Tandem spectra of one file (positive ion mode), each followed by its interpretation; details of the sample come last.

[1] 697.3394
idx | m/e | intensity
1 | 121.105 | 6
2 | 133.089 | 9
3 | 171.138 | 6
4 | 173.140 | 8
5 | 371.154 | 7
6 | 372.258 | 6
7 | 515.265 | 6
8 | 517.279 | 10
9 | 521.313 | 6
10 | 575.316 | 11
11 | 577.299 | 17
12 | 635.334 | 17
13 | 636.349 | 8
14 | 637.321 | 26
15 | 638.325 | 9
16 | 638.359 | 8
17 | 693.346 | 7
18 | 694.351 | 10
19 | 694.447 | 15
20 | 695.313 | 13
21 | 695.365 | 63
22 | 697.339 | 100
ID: Best ion formula, uncertain: C33H54NaO14+. A better scan would help confirm this. It comes off at 356 s.

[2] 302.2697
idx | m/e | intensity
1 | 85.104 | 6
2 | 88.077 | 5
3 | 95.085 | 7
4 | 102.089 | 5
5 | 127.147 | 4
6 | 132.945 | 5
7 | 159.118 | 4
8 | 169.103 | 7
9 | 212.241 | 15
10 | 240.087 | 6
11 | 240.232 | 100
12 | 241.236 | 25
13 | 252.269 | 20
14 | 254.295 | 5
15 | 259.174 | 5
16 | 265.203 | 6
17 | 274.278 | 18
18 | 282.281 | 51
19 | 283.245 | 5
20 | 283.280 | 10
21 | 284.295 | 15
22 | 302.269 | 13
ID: Ion formula C17H36NO3+; adduct and structure open. A better scan would help confirm this. It comes off at 356 s.

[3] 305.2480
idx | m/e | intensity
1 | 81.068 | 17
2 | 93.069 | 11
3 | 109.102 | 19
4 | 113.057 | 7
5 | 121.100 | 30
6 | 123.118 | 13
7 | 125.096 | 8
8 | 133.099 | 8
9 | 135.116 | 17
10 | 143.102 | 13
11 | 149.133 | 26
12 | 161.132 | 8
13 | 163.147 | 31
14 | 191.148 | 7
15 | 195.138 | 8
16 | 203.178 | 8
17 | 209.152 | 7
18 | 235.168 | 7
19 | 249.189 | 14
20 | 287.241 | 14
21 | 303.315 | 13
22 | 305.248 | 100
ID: Ion formula C20H33O2+; adduct and structure open. It comes off at 357 s.

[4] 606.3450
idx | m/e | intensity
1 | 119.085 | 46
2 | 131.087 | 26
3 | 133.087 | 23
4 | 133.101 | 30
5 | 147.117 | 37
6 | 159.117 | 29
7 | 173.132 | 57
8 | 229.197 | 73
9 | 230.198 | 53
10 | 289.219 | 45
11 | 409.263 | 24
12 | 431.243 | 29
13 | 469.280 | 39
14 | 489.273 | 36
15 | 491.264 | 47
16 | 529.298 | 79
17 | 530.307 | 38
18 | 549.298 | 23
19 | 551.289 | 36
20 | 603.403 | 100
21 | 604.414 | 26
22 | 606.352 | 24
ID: Low-mass fragments fit 173.132 C13H17+, 147.117 C11H15+, 133.101 C10H13+. It comes off at 358 s.

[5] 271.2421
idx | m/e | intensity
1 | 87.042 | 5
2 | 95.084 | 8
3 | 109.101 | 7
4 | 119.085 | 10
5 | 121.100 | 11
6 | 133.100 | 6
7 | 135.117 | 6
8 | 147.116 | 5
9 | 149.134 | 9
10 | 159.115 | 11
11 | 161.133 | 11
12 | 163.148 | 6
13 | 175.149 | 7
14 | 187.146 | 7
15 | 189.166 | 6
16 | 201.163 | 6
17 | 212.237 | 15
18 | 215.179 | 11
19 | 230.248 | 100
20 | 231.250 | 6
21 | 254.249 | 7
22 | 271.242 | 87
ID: Ion formula C20H31+; adduct and structure open. A better scan would help confirm this. Much of the strong signal is not assigned to this ion. It comes off at 359 s.

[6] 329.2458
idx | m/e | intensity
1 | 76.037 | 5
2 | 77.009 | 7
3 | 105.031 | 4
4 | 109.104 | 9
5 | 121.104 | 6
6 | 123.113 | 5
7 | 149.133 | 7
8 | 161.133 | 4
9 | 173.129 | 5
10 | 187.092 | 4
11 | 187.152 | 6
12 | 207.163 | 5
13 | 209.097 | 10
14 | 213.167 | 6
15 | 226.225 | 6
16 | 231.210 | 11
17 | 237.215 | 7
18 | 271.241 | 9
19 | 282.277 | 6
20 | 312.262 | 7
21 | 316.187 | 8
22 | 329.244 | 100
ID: Best ion formula, uncertain: C20H34NaO2+. A better scan would help confirm this. It comes off at 359 s.

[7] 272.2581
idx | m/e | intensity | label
1 | 161.132 | 5 | 
2 | 175.149 | 4 | 
3 | 212.236 | 17 | 
4 | 230.248 | 90 | C14H32NO+ (C2H2O lost)
5 | 231.251 | 8 | 
6 | 254.248 | 6 | C16H32NO+ (H2O lost)
7 | 272.258 | 100 | precursor
ID: Ion formula C16H34NO2+; adduct and structure open. A better scan would help confirm this. It comes off at 360 s.

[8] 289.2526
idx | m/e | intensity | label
1 | 81.070 | 26 | C6H9+
2 | 83.085 | 10 | C6H11+
3 | 95.086 | 16 | C7H11+
4 | 107.086 | 16 | C8H11+
5 | 109.099 | 15 | 
6 | 119.084 | 16 | 
7 | 121.102 | 46 | C9H13+
8 | 133.103 | 10 | 
9 | 135.116 | 25 | C10H15+
10 | 145.100 | 11 | 
11 | 147.117 | 13 | C11H15+
12 | 149.134 | 36 | 
13 | 161.132 | 34 | C12H17+
14 | 163.148 | 21 | C12H19+
15 | 175.150 | 24 | 
16 | 201.159 | 15 | 
17 | 215.181 | 20 | 
18 | 229.192 | 11 | 
19 | 231.210 | 26 | C17H27+ (C3H6O lost)
20 | 271.240 | 56 | 
21 | 272.248 | 13 | 
22 | 289.251 | 100 | precursor
ID: Ion formula C20H33O+; adduct and structure open. A better scan would help confirm this. It comes off at 360 s.

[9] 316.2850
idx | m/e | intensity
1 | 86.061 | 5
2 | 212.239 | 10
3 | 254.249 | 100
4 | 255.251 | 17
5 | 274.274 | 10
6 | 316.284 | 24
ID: Ion formula C18H38NO3+; adduct and structure open. A better scan would help confirm this. It comes off at 360 s.

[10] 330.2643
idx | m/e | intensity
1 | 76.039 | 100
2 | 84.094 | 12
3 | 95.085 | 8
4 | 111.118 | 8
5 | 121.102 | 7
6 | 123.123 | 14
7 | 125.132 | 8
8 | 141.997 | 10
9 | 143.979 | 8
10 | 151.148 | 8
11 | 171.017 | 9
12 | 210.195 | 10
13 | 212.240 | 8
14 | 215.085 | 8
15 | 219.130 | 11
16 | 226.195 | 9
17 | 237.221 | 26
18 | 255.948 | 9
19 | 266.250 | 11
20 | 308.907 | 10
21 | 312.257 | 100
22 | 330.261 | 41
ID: Tentatively 3-hydroxyhexadecanoyl glycine, CCCCCCCCCCCCCC(O)CC(=O)NCC(=O)O or a related isomer (C18H35NO4, [M+H]+). It comes off at 362 s.

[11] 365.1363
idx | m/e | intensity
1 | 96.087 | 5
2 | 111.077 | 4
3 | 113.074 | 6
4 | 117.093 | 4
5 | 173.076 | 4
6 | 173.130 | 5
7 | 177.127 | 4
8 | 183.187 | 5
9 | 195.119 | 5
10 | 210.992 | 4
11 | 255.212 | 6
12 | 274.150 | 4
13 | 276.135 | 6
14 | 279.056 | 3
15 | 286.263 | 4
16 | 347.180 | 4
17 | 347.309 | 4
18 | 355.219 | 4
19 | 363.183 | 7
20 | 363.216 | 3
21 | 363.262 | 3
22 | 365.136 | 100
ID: Best ion formula, uncertain: C20H22NaO5+. A better scan would help confirm this. It comes off at 363 s.

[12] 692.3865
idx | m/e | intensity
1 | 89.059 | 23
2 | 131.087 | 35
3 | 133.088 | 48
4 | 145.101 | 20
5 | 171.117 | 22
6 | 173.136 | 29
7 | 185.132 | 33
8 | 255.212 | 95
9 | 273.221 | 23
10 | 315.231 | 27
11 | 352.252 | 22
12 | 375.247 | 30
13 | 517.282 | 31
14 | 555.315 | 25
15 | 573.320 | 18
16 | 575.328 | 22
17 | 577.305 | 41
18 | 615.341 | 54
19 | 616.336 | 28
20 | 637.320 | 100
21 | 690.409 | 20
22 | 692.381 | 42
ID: Best ion formula, uncertain: C33H58NO14+. A better scan would help confirm this. It comes off at 363 s.

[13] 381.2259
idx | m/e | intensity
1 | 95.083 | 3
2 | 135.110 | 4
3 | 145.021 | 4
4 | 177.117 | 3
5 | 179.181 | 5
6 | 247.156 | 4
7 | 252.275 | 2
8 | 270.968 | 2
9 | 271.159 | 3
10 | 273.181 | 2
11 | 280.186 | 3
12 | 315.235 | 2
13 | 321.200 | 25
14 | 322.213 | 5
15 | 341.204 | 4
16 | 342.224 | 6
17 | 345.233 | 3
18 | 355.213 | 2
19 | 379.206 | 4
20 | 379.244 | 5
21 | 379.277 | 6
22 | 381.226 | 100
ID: Best ion formula, uncertain: C19H34NaO6+. A better scan would help confirm this. It comes off at 364 s.

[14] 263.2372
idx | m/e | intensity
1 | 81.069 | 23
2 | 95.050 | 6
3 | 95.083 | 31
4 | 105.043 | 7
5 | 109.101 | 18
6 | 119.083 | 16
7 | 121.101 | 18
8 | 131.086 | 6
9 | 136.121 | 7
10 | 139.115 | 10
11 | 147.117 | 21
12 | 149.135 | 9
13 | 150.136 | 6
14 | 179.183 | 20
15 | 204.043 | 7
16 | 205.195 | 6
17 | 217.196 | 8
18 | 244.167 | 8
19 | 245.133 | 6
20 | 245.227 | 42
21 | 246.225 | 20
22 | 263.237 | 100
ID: Ion formula C18H31O+; adduct and structure open. It comes off at 365 s.

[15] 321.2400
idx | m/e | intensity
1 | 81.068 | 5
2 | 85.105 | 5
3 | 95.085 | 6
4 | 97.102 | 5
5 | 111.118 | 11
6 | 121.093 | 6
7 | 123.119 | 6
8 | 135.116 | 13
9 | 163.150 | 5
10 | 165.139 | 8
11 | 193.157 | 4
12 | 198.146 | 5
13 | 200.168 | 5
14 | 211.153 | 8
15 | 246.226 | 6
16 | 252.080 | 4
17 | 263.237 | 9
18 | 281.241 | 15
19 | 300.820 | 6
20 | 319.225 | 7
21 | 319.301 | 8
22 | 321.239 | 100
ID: Best ion formula, uncertain: C18H34NaO3+. A better scan would help confirm this. It comes off at 365 s.

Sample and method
Source: Homo sapiens
Acquired on: maXis impact HD
This injection: material: stool (fecal swab); extract: 90% ethanol-water; method: reverse-phase C18 LC-MS, maXis Impact HD qTOF
Data set: American Gut Phase 1 - Metabolomics
